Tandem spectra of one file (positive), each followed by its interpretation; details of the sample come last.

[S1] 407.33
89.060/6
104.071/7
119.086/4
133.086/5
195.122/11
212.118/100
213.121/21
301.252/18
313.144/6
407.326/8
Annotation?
By mass alone: 104.071 C4H10NO2+, 89.060 C4H9O2+. RT 1079 s.

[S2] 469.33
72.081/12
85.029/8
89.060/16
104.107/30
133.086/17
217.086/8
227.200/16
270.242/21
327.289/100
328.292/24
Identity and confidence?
By mass alone: 104.107 C5H14NO+, 89.060 C4H9O2+, 85.029 C4H5O2+, 72.081 C4H10N+. Possible markers: 104.107 (choline), 89.060 (polyethylene glycol unit). RT 1080 s.

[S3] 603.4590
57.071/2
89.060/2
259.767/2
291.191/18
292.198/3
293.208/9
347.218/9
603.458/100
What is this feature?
By mass alone: 89.060 C4H9O2+, 57.071 C4H9+. RT 1099 s.

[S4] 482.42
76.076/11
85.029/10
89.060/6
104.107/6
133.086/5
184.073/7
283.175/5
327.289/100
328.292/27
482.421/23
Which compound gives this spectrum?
By mass alone: 104.107 C5H14NO+, 89.060 C4H9O2+, 85.029 C4H5O2+, 76.076 C3H10NO+. RT 1091 s.

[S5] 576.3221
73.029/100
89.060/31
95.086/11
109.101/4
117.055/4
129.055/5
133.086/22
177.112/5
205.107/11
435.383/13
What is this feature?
By mass alone: 95.086 C7H11+, 89.060 C4H9O2+, 73.029 C3H5O2+. Possible markers: 89.060 (polyethylene glycol unit). RT 1093 s.

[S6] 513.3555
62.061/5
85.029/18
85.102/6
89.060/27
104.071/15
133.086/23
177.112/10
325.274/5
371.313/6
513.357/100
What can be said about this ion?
By mass alone: 104.071 C4H10NO2+, 89.060 C4H9O2+, 85.102 C6H13+, 85.029 C4H5O2+, 62.061 C2H8NO+. Possible markers: 89.060 (polyethylene glycol unit). RT 1085 s.

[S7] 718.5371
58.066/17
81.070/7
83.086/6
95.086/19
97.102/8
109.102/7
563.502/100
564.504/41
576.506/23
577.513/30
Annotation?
By mass alone: 109.102 C8H13+, 97.102 C7H13+, 95.086 C7H11+, 83.086 C6H11+, 81.070 C6H9+, 58.066 C3H8N+. RT 1086 s.

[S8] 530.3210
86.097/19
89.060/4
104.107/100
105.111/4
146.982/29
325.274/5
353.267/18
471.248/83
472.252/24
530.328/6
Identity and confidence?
By mass alone: 104.107 C5H14NO+, 86.097 C5H12N+. Possible markers: 104.107 (choline), 86.097 (leucine or isoleucine immonium). RT 1074 s.

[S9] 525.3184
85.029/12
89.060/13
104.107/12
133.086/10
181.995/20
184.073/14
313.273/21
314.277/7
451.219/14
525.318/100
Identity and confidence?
By mass alone: 133.086 C6H13O3+, 104.107 C5H14NO+, 89.060 C4H9O2+, 85.029 C4H5O2+. Possible markers: 133.086 (polyethylene glycol unit), 104.107 (choline), 89.060 (polyethylene glycol unit). RT 1071 s.

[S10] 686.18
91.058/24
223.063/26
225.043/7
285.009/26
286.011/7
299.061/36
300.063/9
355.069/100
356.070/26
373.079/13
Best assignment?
Reads as siloxane background ion. RT 1103 s.

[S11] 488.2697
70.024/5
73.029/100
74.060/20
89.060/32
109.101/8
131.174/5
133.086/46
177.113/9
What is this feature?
By mass alone: 109.101 C8H13+, 89.060 C4H9O2+, 74.060 C3H8NO+, 73.029 C3H5O2+. Possible markers: 89.060 (polyethylene glycol unit). RT 1106 s.

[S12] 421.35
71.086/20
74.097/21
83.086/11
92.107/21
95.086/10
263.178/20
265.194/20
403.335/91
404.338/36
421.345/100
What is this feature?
By mass alone: 95.086 C7H11+, 83.086 C6H11+, 74.097 C4H12N+, 71.086 C5H11+. RT 1088 s.

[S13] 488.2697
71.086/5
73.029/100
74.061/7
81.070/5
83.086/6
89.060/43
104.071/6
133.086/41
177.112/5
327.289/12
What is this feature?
By mass alone: 133.086 C6H13O3+, 104.071 C4H10NO2+, 89.060 C4H9O2+, 83.086 C6H11+, 81.070 C6H9+, 74.061 C3H8NO+, 73.029 C3H5O2+. Possible markers: 133.086 (polyethylene glycol unit), 89.060 (polyethylene glycol unit). RT 1081 s.

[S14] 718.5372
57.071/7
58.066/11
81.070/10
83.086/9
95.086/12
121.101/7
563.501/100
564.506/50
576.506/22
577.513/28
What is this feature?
By mass alone: 121.101 C9H13+, 95.086 C7H11+, 83.086 C6H11+, 81.070 C6H9+, 58.066 C3H8N+. RT 1099 s.

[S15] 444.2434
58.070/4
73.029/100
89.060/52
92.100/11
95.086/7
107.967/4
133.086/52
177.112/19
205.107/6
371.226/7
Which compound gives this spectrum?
By mass alone: 95.086 C7H11+, 89.060 C4H9O2+, 73.029 C3H5O2+. Possible markers: 89.060 (polyethylene glycol unit). RT 1087 s.

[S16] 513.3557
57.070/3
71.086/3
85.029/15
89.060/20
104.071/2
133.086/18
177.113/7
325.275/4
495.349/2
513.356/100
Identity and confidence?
By mass alone: 104.071 C4H10NO2+, 89.060 C4H9O2+, 85.029 C4H5O2+, 71.086 C5H11+, 57.070 C4H9+. Possible markers: 89.060 (polyethylene glycol unit). RT 1102 s.

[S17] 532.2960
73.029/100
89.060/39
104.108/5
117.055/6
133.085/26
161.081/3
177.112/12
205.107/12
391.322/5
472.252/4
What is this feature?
By mass alone: 117.055 C5H9O3+, 104.108 C5H14NO+, 89.060 C4H9O2+, 73.029 C3H5O2+. Possible markers: 89.060 (polyethylene glycol unit). RT 1099 s.

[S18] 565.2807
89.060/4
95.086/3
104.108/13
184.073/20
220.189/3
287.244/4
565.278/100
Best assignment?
By mass alone: 104.108 C5H14NO+, 95.086 C7H11+, 89.060 C4H9O2+. Possible markers: 104.108 (choline), 89.060 (polyethylene glycol unit). RT 1078 s.

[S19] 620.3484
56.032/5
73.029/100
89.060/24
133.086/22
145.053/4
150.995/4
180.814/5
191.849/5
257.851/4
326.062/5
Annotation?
By mass alone: 133.086 C6H13O3+, 89.060 C4H9O2+, 73.029 C3H5O2+. Possible markers: 133.086 (polyethylene glycol unit), 89.060 (polyethylene glycol unit). RT 1096 s.

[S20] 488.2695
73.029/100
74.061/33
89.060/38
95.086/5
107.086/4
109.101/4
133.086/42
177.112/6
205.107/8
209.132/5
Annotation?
By mass alone: 89.060 C4H9O2+, 74.061 C3H8NO+, 73.029 C3H5O2+. Possible markers: 89.060 (polyethylene glycol unit). RT 1093 s.

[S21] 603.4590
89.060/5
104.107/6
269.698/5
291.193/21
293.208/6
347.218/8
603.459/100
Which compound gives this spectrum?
By mass alone: 104.107 C5H14NO+, 89.060 C4H9O2+. Possible markers: 104.107 (choline), 89.060 (polyethylene glycol unit). RT 1088 s.

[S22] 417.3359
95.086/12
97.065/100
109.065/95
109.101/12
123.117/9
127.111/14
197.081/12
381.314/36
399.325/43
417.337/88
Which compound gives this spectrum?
By mass alone: 123.117 C9H15+, 109.101 C8H13+, 109.065 C7H9O+, 97.065 C6H9O+, 95.086 C7H11+. RT 1086 s.

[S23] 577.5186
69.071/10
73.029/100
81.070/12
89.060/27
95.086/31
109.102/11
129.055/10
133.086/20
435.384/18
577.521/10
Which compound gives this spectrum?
By mass alone: 133.086 C6H13O3+, 129.055 C6H9O3+, 109.102 C8H13+, 95.086 C7H11+, 89.060 C4H9O2+, 81.070 C6H9+, 73.029 C3H5O2+, 69.071 C5H9+. Possible markers: 133.086 (polyethylene glycol unit), 89.060 (polyethylene glycol unit). RT 1075 s.

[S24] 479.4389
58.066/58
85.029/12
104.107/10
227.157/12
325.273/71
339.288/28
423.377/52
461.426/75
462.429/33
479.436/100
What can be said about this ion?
By mass alone: 104.107 C5H14NO+, 85.029 C4H5O2+, 58.066 C3H8N+. RT 1070 s.

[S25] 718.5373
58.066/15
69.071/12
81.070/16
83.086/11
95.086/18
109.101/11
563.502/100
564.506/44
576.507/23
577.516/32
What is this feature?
By mass alone: 109.101 C8H13+, 95.086 C7H11+, 83.086 C6H11+, 81.070 C6H9+, 69.071 C5H9+, 58.066 C3H8N+. RT 1073 s.

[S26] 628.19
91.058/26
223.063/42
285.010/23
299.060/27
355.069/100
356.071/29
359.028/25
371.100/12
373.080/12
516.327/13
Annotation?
Reads as siloxane background ion. RT 1075 s.

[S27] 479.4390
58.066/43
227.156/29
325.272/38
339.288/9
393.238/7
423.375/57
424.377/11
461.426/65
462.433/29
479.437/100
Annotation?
By mass alone: 58.066 C3H8N+. RT 1085 s.

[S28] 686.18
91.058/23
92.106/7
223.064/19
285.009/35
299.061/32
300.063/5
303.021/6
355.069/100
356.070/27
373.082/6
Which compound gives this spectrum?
Reads as siloxane background ion. RT 1091 s.

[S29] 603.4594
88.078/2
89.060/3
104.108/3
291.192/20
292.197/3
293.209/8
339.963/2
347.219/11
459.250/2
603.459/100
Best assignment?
By mass alone: 104.108 C5H14NO+, 89.060 C4H9O2+. Possible markers: 104.108 (choline). RT 1077 s.

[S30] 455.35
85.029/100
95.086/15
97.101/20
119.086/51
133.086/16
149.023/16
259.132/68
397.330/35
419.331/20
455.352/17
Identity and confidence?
By mass alone: 119.086 C9H11+, 97.101 C7H13+, 95.086 C7H11+, 85.029 C4H5O2+. RT 1097 s.

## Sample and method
Organism or sample type: Theonella swinhoei
Instrument: Q Exactive
Preparation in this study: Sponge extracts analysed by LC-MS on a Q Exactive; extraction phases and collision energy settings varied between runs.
Dataset: Theonella swinhoei (white chemotype)
